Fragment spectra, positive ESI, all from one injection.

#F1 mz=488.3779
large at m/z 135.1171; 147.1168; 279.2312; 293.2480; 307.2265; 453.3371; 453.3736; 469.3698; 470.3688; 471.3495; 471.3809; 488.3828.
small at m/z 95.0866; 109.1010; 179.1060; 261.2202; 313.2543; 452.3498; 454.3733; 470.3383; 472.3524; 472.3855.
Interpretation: Neutral losses: H2O to 470.3688. Small ions: 109.1010 C8H13+, 95.0866 C7H11+. Observed at 12.3 min.

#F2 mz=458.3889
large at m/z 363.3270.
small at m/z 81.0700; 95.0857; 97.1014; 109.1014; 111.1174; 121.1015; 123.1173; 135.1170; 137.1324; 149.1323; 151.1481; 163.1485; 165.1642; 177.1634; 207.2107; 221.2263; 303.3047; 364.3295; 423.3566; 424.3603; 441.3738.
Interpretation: Small ions: 151.1481 C11H19+, 137.1324 C10H17+, 109.1014 C8H13+, 95.0857 C7H11+. Observed at 11.9 min.

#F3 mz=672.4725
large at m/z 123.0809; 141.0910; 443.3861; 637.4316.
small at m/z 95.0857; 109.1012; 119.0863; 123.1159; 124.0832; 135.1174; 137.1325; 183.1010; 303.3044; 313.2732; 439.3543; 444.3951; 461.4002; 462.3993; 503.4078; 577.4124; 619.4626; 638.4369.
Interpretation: Small ions: 137.1325 C10H17+, 119.0863 C9H11+, 109.1012 C8H13+, 95.0857 C7H11+. Observed at 12.3 min.

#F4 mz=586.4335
large at m/z 155.0712 [C8H11O3+]; 457.3685 [C30H49O3+].
small at m/z 81.0702; 95.0857 [C7H11+]; 109.1012 [C8H13+]; 121.1013; 123.0811; 123.1164; 135.1178; 137.0599 [C8H9O2+]; 137.1325; 149.1325; 156.0737; 303.3055 [C22H39+]; 321.3152; 381.3369 [C24H45O3+]; 458.3726; 551.3933.
Interpretation: Best ion formula, uncertain: C32H60NO8+. Observed at 11.8 min.

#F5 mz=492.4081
large at m/z 221.2270 [C16H29+]; 429.3743 [C29H49O2+ (CH5NO2 lost)]; 447.3855 [C29H51O3+ (CH3NO lost)]; 457.3691 [C30H49O3+ (H2O + NH3 lost)]; 475.3801 [C30H51O4+ (NH3 lost)].
small at m/z 95.0856 [C7H11+]; 151.1480 [C11H19+]; 165.1643 [C12H21+]; 207.1378 [C13H19O2+]; 225.1490 [C13H21O3+]; 235.2417 [C17H31+]; 237.1479 [C14H21O3+]; 247.2419 [C18H31+]; 255.1600 [C14H23O4+]; 411.3625 [C29H47O+ (CH7NO3 lost)]; 415.3561 [C28H47O2+ (C2H7NO2 lost)]; 430.3775; 439.3577 [C30H47O2+ (2 H2O + NH3 lost)]; 448.3871; 458.3733; 476.3830; 492.4047 [C30H54NO4+ (precursor)].
Interpretation: Likely formula C30H50O4 ([M+NH4]+, ion C30H54NO4+). Observed at 11.9 min.

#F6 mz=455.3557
large at m/z 329.2487 [C22H33O2+]; 379.3223 [C24H43O3+ (C6H4 lost)]; 439.3438; 455.3549 [C30H47O3+ (precursor)].
small at m/z 109.1011 [C8H13+]; 119.0860 [C9H11+]; 121.1016; 123.1170; 135.1169; 161.1332; 163.1120 [C11H15O+]; 173.1325 [C13H17+]; 187.1485 [C14H19+]; 223.2057 [C15H27O+]; 241.2167 [C15H29O2+]; 301.2476; 311.2364 [C22H31O+]; 317.2470 [C21H33O2+]; 319.2993 [C22H39O+]; 330.2509; 437.3422 [C30H45O2+ (H2O lost)]; 438.3462.
Interpretation: Best ion formula, uncertain: C30H47O3+. A better scan would help confirm this. Observed at 12.4 min.

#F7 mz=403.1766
large at m/z 151.0761 [C9H11O2+]; 161.0602 [C10H9O2+]; 268.1090 [C17H16O3+•]; 385.1653 [C22H25O6+ (H2O lost)]; 403.1751 [C22H27O7+ (precursor)].
small at m/z 121.0663 [C8H9O+]; 125.0586; 133.0653 [C9H9O+]; 149.0605 [C9H9O2+]; 193.0868 [C11H13O3+]; 229.1234 [C15H17O2+]; 239.1065 [C16H15O2+]; 250.0977; 251.1058; 257.1151; 267.0995; 269.1199 [C17H17O3+]; 309.1094; 310.1217 [C19H18O4+•]; 343.1547 [C20H23O5+ (C2H4O2 lost)]; 361.1659 [C20H25O6+ (C2H2O lost)]; 386.1674.
Interpretation: Likely formula C22H26O7 ([M+H]+, ion C22H27O7+). Observed at 12.1 min.

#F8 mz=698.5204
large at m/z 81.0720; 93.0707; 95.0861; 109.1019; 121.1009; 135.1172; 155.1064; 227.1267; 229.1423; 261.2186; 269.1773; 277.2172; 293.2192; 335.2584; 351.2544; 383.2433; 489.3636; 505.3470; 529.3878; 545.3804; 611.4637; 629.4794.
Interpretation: Small ions: 109.1019 C8H13+, 95.0861 C7H11+, 93.0707 C7H9+. Observed at 12.0 min.

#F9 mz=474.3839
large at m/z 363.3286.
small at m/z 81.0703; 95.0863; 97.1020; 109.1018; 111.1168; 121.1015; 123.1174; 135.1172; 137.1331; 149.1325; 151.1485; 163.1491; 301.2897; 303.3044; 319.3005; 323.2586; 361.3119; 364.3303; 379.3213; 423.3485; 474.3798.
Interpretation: Small ions: 137.1331 C10H17+, 109.1018 C8H13+, 97.1020 C7H13+, 95.0863 C7H11+, 81.0703 C6H9+. Observed at 12.0 min.

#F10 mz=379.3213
large at m/z 95.0862 [C7H11+]; 179.1051; 319.2999 [C22H39O+ (C2H4O2 lost)]; 361.3109 [C24H41O2+ (H2O lost)]; 379.3213 [C24H43O3+ (precursor)].
small at m/z 81.0717; 93.0700 [C7H9+]; 107.0862 [C8H11+]; 109.1007 [C8H13+]; 111.0802 [C7H11O+]; 121.1029; 123.0787; 133.0991; 135.1182; 137.1344; 149.1315; 223.2064 [C15H27O+]; 227.2006 [C14H27O2+]; 241.2149; 301.2876; 337.3171; 362.3185 [C24H42O2+•].
Interpretation: Best ion formula, uncertain: C24H43O3+. Observed at 12.1 min.

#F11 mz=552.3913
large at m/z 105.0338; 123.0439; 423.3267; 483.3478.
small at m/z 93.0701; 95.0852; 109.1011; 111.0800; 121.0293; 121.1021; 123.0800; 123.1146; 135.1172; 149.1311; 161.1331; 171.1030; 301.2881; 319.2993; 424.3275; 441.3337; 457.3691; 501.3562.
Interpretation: Small ions: 171.1030 C9H15O3+, 109.1011 C8H13+, 95.0852 C7H11+, 93.0701 C7H9+. Observed at 11.8 min.

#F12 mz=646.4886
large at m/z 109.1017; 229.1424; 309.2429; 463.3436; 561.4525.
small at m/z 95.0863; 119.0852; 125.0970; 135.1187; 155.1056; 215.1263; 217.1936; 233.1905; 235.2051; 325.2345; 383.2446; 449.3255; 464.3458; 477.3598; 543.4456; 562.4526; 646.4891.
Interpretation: Small ions: 125.0970 C8H13O+, 109.1017 C8H13+, 95.0863 C7H11+. Observed at 12.2 min.

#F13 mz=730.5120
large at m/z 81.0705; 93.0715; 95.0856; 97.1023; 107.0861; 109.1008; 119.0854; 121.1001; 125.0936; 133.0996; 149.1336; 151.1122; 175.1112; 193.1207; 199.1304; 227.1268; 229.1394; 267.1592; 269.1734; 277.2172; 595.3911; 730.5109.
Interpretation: Ion formula C39H72NO11+; adduct and structure open. Observed at 12.4 min.

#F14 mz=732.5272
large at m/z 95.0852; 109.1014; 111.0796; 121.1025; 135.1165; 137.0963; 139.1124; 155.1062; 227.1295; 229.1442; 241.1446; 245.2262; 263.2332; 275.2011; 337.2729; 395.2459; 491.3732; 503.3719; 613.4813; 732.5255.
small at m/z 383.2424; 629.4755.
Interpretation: Small ions: 109.1014 C8H13+, 95.0852 C7H11+. Observed at 11.9 min.

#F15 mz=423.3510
large at m/z 95.0856 [C7H11+]; 109.1011 [C8H13+]; 163.1479; 303.3042 [C22H39+]; 363.3255 [C24H43O2+ (C2H4O2 lost)].
small at m/z 81.0701 [C6H9+]; 93.0699 [C7H9+]; 97.1024 [C7H13+]; 107.0864 [C8H11+]; 121.1013; 123.1160; 135.1168; 137.1322 [C10H17+]; 149.1321; 151.1479 [C11H19+]; 177.1638 [C13H21+]; 189.1613; 191.1790 [C14H23+]; 201.1644 [C15H21+]; 203.1790 [C15H23+]; 364.3295; 405.3523.
Interpretation: Likely formula C26H46O4 ([M+H]+, ion C26H47O4+). Observed at 12.1 min.

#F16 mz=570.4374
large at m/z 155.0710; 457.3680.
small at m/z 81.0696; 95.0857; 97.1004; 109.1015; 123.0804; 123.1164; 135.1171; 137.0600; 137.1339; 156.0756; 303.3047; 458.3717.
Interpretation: Formula candidates: C32H60NO7+ (score 0.74, explains 86%). If C32H60NO7+: main product ions: 457.3680 C30H49O3+, 303.3047 C22H39+, 155.0710 C8H11O3+, 137.0600 C8H9O2+, 123.0804 C8H11O+, 109.1015 C8H13+, 95.0857 C7H11+. Observed at 11.8 min.

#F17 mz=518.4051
large at m/z 227.1283 [C12H19O4+]; 245.1386 [C12H21O5+]; 313.2722; 483.3684 [C28H51O6+ (H2O + NH3 lost)].
small at m/z 95.0858; 109.1011; 123.0809 [C8H11O+]; 125.0951; 171.1023 [C9H15O3+]; 189.1129 [C9H17O4+]; 228.1306; 239.2347; 246.1452; 314.2752; 363.3263; 423.3559; 441.3692; 459.3819; 482.3601; 484.3700; 501.3412; 501.3838 [C28H53O7+ (NH3 lost)].
Interpretation: Ion formula C28H56NO7+; adduct and structure open. Likely class: Glycerolipids. Observed at 12.2 min.

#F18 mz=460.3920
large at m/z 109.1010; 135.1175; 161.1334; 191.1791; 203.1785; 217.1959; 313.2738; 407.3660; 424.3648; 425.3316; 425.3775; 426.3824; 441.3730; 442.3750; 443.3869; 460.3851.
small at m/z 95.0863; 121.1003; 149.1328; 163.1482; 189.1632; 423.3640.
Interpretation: Small ions: 109.1010 C8H13+, 95.0863 C7H11+. Observed at 12.3 min.

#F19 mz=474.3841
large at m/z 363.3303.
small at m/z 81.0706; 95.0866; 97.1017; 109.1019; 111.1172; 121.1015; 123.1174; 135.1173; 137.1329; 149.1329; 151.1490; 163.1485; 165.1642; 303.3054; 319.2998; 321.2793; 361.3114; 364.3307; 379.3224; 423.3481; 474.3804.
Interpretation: Small ions: 151.1490 C11H19+, 137.1329 C10H17+, 109.1019 C8H13+, 97.1017 C7H13+, 95.0866 C7H11+, 81.0706 C6H9+. Observed at 12.1 min.

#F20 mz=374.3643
large at m/z 81.0702 [C6H9+]; 83.0856 [C6H11+]; 95.0858 [C7H11+]; 97.1013 [C7H13+]; 109.1009 [C8H13+]; 111.1170 [C8H15+]; 123.1173; 137.1329 [C10H17+]; 305.3191; 323.3302.
small at m/z 93.0701 [C7H9+]; 107.0850 [C8H11+]; 113.0963 [C7H13O+]; 121.1012; 125.1326 [C9H17+]; 135.1172; 139.1486 [C10H19+]; 149.1331; 151.1481 [C11H19+]; 153.1655; 165.1633; 205.1953 [C15H25+].
Interpretation: Best ion formula, uncertain: C22H48NO3+. Observed at 11.8 min.

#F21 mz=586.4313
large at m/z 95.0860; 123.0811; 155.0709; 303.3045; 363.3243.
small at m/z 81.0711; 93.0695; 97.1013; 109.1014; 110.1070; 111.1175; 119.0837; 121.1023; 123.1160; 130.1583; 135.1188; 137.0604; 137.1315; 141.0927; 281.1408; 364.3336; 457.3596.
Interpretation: Small ions: 111.1175 C8H15+, 109.1014 C8H13+, 97.1013 C7H13+, 95.0860 C7H11+, 81.0711 C6H9+. Observed at 12.1 min.

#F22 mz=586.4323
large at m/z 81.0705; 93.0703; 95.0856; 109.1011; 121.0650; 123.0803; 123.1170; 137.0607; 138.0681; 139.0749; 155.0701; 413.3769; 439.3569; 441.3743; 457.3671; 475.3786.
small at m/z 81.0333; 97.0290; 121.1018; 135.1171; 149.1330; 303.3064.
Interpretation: Formula candidates: C32H60NO8+ (score 0.53, explains 100%). Top candidate: [M+NH4]+ of C32H56O8. If C32H60NO8+: peaks explained: 475.3786 C30H51O4+, 457.3671 C30H49O3+, 441.3743 C30H49O2+, 439.3569 C30H47O2+, 413.3769 C29H49O+, 303.3064 C22H39+, 155.0701 C8H11O3+, 139.0749 C8H11O2+, 137.0607 C8H9O2+, 123.0803 C8H11O+, 121.0650 C8H9O+, 109.1011 C8H13+, 97.0290 C5H5O2+, 95.0856 C7H11+, 93.0703 C7H9+, 81.0705 C6H9+, 81.0333 C5H5O+. Observed at 12.4 min.

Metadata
Source given for the study: eudicotyledons
Acquired on: Maxis II q-TOF
Preparation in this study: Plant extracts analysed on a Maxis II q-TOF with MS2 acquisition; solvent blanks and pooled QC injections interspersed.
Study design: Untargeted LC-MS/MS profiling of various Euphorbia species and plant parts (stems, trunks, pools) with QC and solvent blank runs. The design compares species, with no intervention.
Data set: Various plant parts
